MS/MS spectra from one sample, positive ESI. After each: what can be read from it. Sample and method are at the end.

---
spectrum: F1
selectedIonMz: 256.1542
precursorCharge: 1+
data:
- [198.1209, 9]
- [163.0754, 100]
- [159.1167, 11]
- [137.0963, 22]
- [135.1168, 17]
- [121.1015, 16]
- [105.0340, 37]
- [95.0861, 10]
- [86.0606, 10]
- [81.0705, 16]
Tentative composition C13H22NO4+. RT = 225 s.
Assigned peaks: 81.0705 C6H9+ (loss of C7H13NO4); 86.0606 C4H8NO+ (loss of C9H14O3); 95.0861 C7H11+ (loss of C6H11NO4); 105.0340 C7H5O+ (loss of C6H17NO3); 121.1015 C9H13+ (loss of C4H9NO4); 135.1168 C10H15+ (loss of C3H7NO4); 137.0963 C9H13O+ (loss of C4H9NO3); 159.1167 C12H15+ (loss of CH7NO4); 163.0754 C10H11O2+ (loss of C3H11NO2)

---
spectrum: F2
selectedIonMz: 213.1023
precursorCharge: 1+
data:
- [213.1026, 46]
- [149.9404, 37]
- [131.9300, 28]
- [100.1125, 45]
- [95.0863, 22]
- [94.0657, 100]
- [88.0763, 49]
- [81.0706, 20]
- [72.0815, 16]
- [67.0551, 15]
1,3-Diphenylurea, O=C(Nc1ccccc1)Nc1ccccc1; C13H12N2O, [M+H]+. No standard was run. RT = 251 s

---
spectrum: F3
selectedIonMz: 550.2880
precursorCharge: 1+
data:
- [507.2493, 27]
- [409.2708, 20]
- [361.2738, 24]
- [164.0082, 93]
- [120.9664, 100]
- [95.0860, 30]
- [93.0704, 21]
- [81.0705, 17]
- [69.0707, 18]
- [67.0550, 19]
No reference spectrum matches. No formula scored well. Neutral losses: C2H8NO4P to 409.2708. By mass alone: 95.0860 C7H11+, 93.0704 C7H9+, 81.0705 C6H9+. RT = 316 s

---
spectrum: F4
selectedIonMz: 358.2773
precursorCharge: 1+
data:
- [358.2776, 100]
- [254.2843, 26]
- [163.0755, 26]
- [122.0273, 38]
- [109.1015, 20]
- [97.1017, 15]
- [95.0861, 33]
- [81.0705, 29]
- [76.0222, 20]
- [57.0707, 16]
Likely formula C20H39NO2S ([M+H]+, ion C20H40NO2S+). RT = 391 s.
Assigned peaks: 57.0707 C4H9+; 76.0222 C2H6NS+; 81.0705 C6H9+; 95.0861 C7H11+; 97.1017 C7H13+; 109.1015 C8H13+; 122.0273 C3H8NO2S+; 254.2843 C17H36N+ (loss of C3H4O2S); 358.2776 precursor
Structure candidates for C20H39NO2S [M+H]+, most likely first: 23% CCCCCCCCCCCCCCCCC1NC(C(=O)O)CS1 (in silico); 77% none of these

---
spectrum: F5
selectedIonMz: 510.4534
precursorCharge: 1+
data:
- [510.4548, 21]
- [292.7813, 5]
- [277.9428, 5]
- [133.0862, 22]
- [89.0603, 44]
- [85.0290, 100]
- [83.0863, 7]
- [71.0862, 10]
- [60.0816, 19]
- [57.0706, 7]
Tentative composition C31H60NO4+. A better scan would help confirm this. RT = 418 s.
Assigned peaks: 57.0706 C4H9+; 60.0816 C3H10N+; 71.0862 C5H11+; 83.0863 C6H11+; 85.0290 C4H5O2+; 510.4548 precursor

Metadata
Species: Homo sapiens
Mass spectrometer: Q Exactive
Study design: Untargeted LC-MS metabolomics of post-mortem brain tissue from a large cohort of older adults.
Material: brain tissue
Study: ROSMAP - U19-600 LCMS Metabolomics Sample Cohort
